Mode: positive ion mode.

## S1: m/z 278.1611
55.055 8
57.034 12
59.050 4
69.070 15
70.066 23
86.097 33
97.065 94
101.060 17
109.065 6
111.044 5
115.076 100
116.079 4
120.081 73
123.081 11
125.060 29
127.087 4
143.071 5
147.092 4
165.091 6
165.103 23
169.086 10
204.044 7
Best ion formula, uncertain: C12H24NO6+. A better scan would help confirm this. Observed at 154 s.
Peak assignments: 55.055 = C4H7+; 57.034 = C3H5O+; 59.050 = C3H7O+; 69.070 = C5H9+; 97.065 = C6H9O+ (loss of C6H15NO5); 101.060 = C5H9O2+ (loss of C7H15NO4); 109.065 = C7H9O+ (loss of C5H15NO5); 111.044 = C6H7O2+ (loss of C6H17NO4); 115.076 = C6H11O2+ (loss of C6H13NO4); 123.081 = C8H11O+ (loss of C4H13NO5); 125.060 = C7H9O2+ (loss of C5H15NO4); 143.071 = C7H11O3+ (loss of C5H13NO3); 165.091 = C10H13O2+ (loss of C2H11NO4); 169.086 = C9H13O3+ (loss of C3H11NO3)

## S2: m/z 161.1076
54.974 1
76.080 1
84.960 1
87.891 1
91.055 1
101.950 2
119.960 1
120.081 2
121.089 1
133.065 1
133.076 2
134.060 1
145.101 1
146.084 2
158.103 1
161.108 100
Best ion formula, uncertain: C10H13N2+. Observed at 152 s.

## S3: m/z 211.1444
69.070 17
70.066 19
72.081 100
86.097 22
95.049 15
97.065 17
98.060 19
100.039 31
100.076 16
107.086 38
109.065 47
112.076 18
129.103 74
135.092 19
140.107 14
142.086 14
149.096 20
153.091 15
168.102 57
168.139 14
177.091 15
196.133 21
Likely formula C11H18N2O2 ([M+H]+, ion C11H19N2O2+). Observed at 155 s.
Peak assignments: 69.070 = C5H9+ (loss of C6H10N2O2); 70.066 = C4H8N+ (loss of C7H11NO2); 72.081 = C4H10N+ (loss of C7H9NO2); 86.097 = C5H12N+ (loss of C6H7NO2); 95.049 = C6H7O+ (loss of C5H12N2O); 97.065 = C6H9O+ (loss of C5H10N2O); 98.060 = C5H8NO+ (loss of C6H11NO); 100.039 = C4H6NO2+ (loss of C7H13N); 100.076 = C5H10NO+ (loss of C6H9NO); 107.086 = C8H11+ (loss of C3H8N2O2); 109.065 = C7H9O+ (loss of C4H10N2O); 112.076 = C6H10NO+ (loss of C5H9NO); 129.103 = C6H13N2O+ (loss of C5H6O); 135.092 = C8H11N2+ (loss of C3H8O2); 140.107 = C8H14NO+ (loss of C3H5NO); 142.086 = C7H12NO2+ (loss of C4H7N); 149.096 = C10H13O+ (loss of CH6N2O); 153.091 = C9H13O2+ (loss of C2H6N2); 168.102 = C9H14NO2+ (loss of C2H5N); 168.139 = C10H18NO+ (loss of HNCO)

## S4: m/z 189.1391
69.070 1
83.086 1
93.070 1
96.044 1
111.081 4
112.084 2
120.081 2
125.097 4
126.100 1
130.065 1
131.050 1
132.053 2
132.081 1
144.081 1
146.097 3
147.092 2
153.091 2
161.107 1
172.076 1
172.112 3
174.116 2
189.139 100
Best ion formula, uncertain: C12H17N2+. A better scan would help confirm this. Observed at 158 s.

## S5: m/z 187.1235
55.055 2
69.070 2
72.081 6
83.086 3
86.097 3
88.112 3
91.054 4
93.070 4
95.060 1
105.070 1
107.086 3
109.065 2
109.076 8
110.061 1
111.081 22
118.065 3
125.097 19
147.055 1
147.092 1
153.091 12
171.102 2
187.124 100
Best ion formula, uncertain: C12H15N2+. The call may need more than this one scan. Observed at 153 s.

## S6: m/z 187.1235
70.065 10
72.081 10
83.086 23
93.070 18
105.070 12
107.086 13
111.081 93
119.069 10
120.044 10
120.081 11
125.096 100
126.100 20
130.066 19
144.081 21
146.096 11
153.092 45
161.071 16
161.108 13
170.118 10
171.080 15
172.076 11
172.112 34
Small ions: 172.112 C12H14N+, 161.108 C10H13N2+, 146.096 C10H12N+, 144.081 C10H10N+, 130.066 C9H8N+, 120.081 C8H10N+, 107.086 C8H11+, 105.070 C8H9+, 93.070 C7H9+, 83.086 C6H11+. Observed at 153 s.

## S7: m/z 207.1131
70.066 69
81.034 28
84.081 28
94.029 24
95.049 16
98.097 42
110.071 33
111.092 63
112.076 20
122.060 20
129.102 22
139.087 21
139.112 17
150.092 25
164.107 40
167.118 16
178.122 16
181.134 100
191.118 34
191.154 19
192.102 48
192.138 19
Likely formula C11H14N2O2 ([M+H]+, ion C11H15N2O2+). A better scan would help confirm this. Observed at 154 s.
Peak assignments: 70.066 = C4H8N+ (loss of C7H7NO2); 81.034 = C5H5O+ (loss of C6H10N2O); 84.081 = C5H10N+ (loss of C6H5NO2); 94.029 = C5H4NO+ (loss of C6H11NO); 95.049 = C6H7O+ (loss of C5H8N2O); 98.097 = C6H12N+ (loss of C5H3NO2); 111.092 = C6H11N2+ (loss of C5H4O2); 112.076 = C6H10NO+ (loss of C5H5NO); 122.060 = C7H8NO+ (loss of C4H7NO); 139.087 = C7H11N2O+ (loss of C4H4O); 139.112 = C9H15O+ (loss of C2N2O); 150.092 = C9H12NO+ (loss of C2H3NO); 164.107 = C10H14NO+ (loss of HNCO)

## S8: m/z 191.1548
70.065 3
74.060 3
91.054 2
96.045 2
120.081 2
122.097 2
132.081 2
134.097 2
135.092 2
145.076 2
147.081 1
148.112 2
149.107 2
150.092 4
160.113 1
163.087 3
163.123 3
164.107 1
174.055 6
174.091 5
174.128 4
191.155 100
Best ion formula, uncertain: C12H19N2+. A better scan would help confirm this. Observed at 153 s.

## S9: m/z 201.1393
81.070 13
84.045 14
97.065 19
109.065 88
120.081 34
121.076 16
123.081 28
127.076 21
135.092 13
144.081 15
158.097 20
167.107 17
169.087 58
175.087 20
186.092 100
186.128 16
Best ion formula, uncertain: C13H17N2+. A better scan would help confirm this. Much of the strong signal is not assigned to this ion. Observed at 158 s.

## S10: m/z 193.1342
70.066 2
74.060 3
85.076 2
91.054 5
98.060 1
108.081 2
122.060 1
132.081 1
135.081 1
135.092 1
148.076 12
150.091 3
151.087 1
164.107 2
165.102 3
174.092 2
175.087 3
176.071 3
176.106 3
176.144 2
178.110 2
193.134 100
Best ion formula, uncertain: C11H17N2O+. Observed at 152 s.
Peak assignments: 70.066 = C4H8N+ (loss of C7H9NO); 74.060 = C3H8NO+ (loss of C8H9N); 85.076 = C4H9N2+ (loss of C7H8O); 91.054 = C7H7+ (loss of C4H10N2O); 98.060 = C5H8NO+ (loss of C6H9N); 108.081 = C7H10N+ (loss of C4H7NO); 122.060 = C7H8NO+ (loss of C4H9N); 132.081 = C9H10N+ (loss of C2H7NO); 135.081 = C9H11O+ (loss of C2H6N2); 135.092 = C8H11N2+ (loss of C3H6O); 148.076 = C9H10NO+ (loss of C2H7N); 150.091 = C9H12NO+ (loss of C2H5N); 151.087 = C8H11N2O+ (loss of C3H6); 164.107 = C10H14NO+ (loss of CH3N); 165.102 = C9H13N2O+ (loss of C2H4); 178.110 = C10H14N2O+•; 193.134 = C11H17N2O+ precursor

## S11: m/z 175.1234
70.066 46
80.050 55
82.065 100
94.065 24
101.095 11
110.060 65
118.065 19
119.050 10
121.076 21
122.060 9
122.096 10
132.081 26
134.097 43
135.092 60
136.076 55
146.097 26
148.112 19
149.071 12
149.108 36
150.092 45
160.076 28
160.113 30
Best ion formula, uncertain: C11H15N2+. Observed at 153 s.
Peak assignments: 70.066 = C4H8N+ (loss of C7H7N); 80.050 = C5H6N+ (loss of C6H9N); 82.065 = C5H8N+ (loss of C6H7N); 94.065 = C6H8N+ (loss of C5H7N); 118.065 = C8H8N+ (loss of C3H7N); 121.076 = C7H9N2+ (loss of C4H6); 122.096 = C8H12N+ (loss of C3H3N); 132.081 = C9H10N+ (loss of C2H5N); 134.097 = C9H12N+ (loss of C2H3N); 135.092 = C8H11N2+ (loss of C3H4); 146.097 = C10H12N+ (loss of CH3N); 148.112 = C10H14N+ (loss of HCN); 149.108 = C9H13N2+ (loss of C2H2)

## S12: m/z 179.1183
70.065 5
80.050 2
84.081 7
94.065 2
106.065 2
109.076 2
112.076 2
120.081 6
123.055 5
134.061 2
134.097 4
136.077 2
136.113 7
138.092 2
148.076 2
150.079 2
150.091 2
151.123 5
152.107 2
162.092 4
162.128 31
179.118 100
Composition C10H15N2O+; not identified further. Observed at 153 s.
Peak assignments: 70.065 = C4H8N+ (loss of C6H7NO); 80.050 = C5H6N+ (loss of C5H9NO); 84.081 = C5H10N+ (loss of C5H5NO); 94.065 = C6H8N+ (loss of C4H7NO); 106.065 = C7H8N+ (loss of C3H7NO); 109.076 = C6H9N2+ (loss of C4H6O); 112.076 = C6H10NO+ (loss of C4H5N); 120.081 = C8H10N+ (loss of C2H5NO); 123.055 = C6H7N2O+ (loss of C4H8); 134.061 = C8H8NO+ (loss of C2H7N); 134.097 = C9H12N+ (loss of CH3NO); 136.077 = C8H10NO+ (loss of C2H5N); 136.113 = C9H14N+ (loss of HNCO); 138.092 = C8H12NO+ (loss of C2H3N); 148.076 = C9H10NO+ (loss of CH5N); 150.091 = C9H12NO+ (loss of CH3N); 151.123 = C9H15N2+ (loss of CO); 152.107 = C9H14NO+ (loss of HCN); 162.092 = C10H12NO+ (loss of NH3); 179.118 = C10H15N2O+ precursor

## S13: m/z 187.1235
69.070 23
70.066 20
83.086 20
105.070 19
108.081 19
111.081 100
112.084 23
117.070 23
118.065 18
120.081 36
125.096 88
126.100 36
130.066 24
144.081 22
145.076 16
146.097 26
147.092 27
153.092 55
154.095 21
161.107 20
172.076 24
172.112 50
Neutral losses: C3H6 to 145.076. Small ions: 172.112 C12H14N+, 147.092 C9H11N2+, 146.097 C10H12N+, 144.081 C10H10N+, 130.066 C9H8N+, 120.081 C8H10N+, 118.065 C8H8N+, 117.070 C9H9+, 108.081 C7H10N+, 105.070 C8H9+, 83.086 C6H11+, 69.070 C5H9+. Observed at 152 s.

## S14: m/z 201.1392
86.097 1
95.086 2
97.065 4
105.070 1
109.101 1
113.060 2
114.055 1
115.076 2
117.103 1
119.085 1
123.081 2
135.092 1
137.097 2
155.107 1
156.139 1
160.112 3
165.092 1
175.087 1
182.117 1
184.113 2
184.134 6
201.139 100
Best ion formula, uncertain: C13H17N2+. A better scan would help confirm this. Observed at 154 s.

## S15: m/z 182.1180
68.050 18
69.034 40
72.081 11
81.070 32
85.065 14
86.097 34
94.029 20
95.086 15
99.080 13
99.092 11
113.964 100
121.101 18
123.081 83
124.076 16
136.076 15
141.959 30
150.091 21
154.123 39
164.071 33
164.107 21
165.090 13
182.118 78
Likely formula C10H15NO2 ([M+H]+, ion C10H16NO2+). Observed at 158 s.
Peak assignments: 68.050 = C4H6N+ (loss of C6H10O2); 69.034 = C4H5O+ (loss of C6H11NO); 72.081 = C4H10N+ (loss of C6H6O2); 81.070 = C6H9+ (loss of C4H7NO2); 85.065 = C5H9O+ (loss of C5H7NO); 86.097 = C5H12N+ (loss of C5H4O2); 94.029 = C5H4NO+ (loss of C5H12O); 95.086 = C7H11+ (loss of C3H5NO2); 99.080 = C6H11O+ (loss of C4H5NO); 121.101 = C9H13+ (loss of CH3NO2); 123.081 = C8H11O+ (loss of C2H5NO); 124.076 = C7H10NO+ (loss of C3H6O); 136.076 = C8H10NO+ (loss of C2H6O); 150.091 = C9H12NO+ (loss of CH4O); 154.123 = C9H16NO+ (loss of CO); 164.107 = C10H14NO+ (loss of H2O); 165.090 = C10H13O2+ (loss of NH3); 182.118 = C10H16NO2+ precursor

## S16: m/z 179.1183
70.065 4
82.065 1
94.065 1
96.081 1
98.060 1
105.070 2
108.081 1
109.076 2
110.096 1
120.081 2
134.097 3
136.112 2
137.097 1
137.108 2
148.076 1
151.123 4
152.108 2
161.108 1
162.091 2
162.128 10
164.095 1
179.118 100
Composition C10H15N2O+; not identified further. Observed at 159 s.
Peak assignments: 70.065 = C4H8N+ (loss of C6H7NO); 82.065 = C5H8N+ (loss of C5H7NO); 94.065 = C6H8N+ (loss of C4H7NO); 96.081 = C6H10N+ (loss of C4H5NO); 98.060 = C5H8NO+ (loss of C5H7N); 105.070 = C8H9+ (loss of C2H6N2O); 108.081 = C7H10N+ (loss of C3H5NO); 109.076 = C6H9N2+ (loss of C4H6O); 110.096 = C7H12N+ (loss of C3H3NO); 120.081 = C8H10N+ (loss of C2H5NO); 134.097 = C9H12N+ (loss of CH3NO); 136.112 = C9H14N+ (loss of HNCO); 137.097 = C9H13O+ (loss of CH2N2); 137.108 = C8H13N2+ (loss of C2H2O); 148.076 = C9H10NO+ (loss of CH5N); 151.123 = C9H15N2+ (loss of CO); 152.108 = C9H14NO+ (loss of HCN); 161.108 = C10H13N2+ (loss of H2O); 162.091 = C10H12NO+ (loss of NH3); 164.095 = C9H12N2O+•; 179.118 = C10H15N2O+ precursor

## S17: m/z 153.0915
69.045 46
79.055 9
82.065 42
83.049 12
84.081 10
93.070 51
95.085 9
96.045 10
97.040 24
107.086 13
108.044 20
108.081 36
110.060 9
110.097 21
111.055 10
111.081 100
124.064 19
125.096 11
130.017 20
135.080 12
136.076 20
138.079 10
Composition C9H13O2+; not identified further. Observed at 151 s.

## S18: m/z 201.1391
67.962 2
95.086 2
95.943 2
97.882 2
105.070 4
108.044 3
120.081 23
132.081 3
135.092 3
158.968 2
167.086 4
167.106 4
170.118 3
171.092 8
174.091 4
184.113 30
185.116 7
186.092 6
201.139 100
Best ion formula, uncertain: C13H17N2+. Observed at 157 s.
Peak assignments: 95.086 = C7H11+ (loss of C6H6N2); 105.070 = C8H9+ (loss of C5H8N2); 120.081 = C8H10N+ (loss of C5H7N); 132.081 = C9H10N+ (loss of C4H7N); 135.092 = C8H11N2+ (loss of C5H6); 171.092 = C11H11N2+ (loss of C2H6); 184.113 = C13H14N+ (loss of NH3); 201.139 = C13H17N2+ precursor

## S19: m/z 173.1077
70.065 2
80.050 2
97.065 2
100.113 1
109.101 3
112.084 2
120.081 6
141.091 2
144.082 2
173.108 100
Best ion formula, uncertain: C11H13N2+. A better scan would help confirm this. Observed at 157 s.
Peak assignments: 70.065 = C4H8N+ (loss of C7H5N); 80.050 = C5H6N+ (loss of C6H7N); 120.081 = C8H10N+ (loss of C3H3N); 144.082 = C10H10N+ (loss of CH3N); 173.108 = C11H13N2+ precursor

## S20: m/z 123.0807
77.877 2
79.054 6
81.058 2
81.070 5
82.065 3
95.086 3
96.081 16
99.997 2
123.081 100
Likely formula C8H10O ([M+H]+, ion C8H11O+). Observed at 156 s.

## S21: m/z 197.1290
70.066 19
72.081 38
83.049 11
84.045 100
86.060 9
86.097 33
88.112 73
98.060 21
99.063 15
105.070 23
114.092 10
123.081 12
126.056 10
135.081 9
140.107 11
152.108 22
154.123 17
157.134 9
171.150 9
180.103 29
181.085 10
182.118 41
Best ion formula, uncertain: C10H17N2O2+. Observed at 151 s.
Peak assignments: 70.066 = C4H8N+ (loss of C6H9NO2); 72.081 = C4H10N+ (loss of C6H7NO2); 83.049 = C5H7O+ (loss of C5H10N2O); 84.045 = C4H6NO+ (loss of C6H11NO); 86.060 = C4H8NO+ (loss of C6H9NO); 86.097 = C5H12N+ (loss of C5H5NO2); 88.112 = C5H14N+ (loss of C5H3NO2); 98.060 = C5H8NO+ (loss of C5H9NO); 105.070 = C8H9+ (loss of C2H8N2O2); 114.092 = C6H12NO+ (loss of C4H5NO); 123.081 = C8H11O+ (loss of C2H6N2O); 126.056 = C6H8NO2+ (loss of C4H9N); 135.081 = C9H11O+ (loss of CH6N2O); 140.107 = C8H14NO+ (loss of C2H3NO); 152.108 = C9H14NO+ (loss of CH3NO); 154.123 = C9H16NO+ (loss of HNCO); 180.103 = C10H14NO2+ (loss of NH3)

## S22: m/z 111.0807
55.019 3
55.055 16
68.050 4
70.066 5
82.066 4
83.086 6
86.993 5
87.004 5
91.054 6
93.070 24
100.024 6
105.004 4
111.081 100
Neutral losses: H2O to 93.070, CO to 83.086, C4H8 to 55.019. Small ions: 93.070 C7H9+, 83.086 C6H11+, 82.066 C5H8N+, 70.066 C4H8N+, 68.050 C4H6N+, 55.055 C4H7+. Observed at 158 s.

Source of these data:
Source: Homo sapiens
Mass spectrometer: Q Exactive
Treatment: hydrogen peroxide bleaching
Method: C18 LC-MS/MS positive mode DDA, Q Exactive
Material: tooth crown (enamel and dentin)
Data set: phase 3 300 human teeth samples
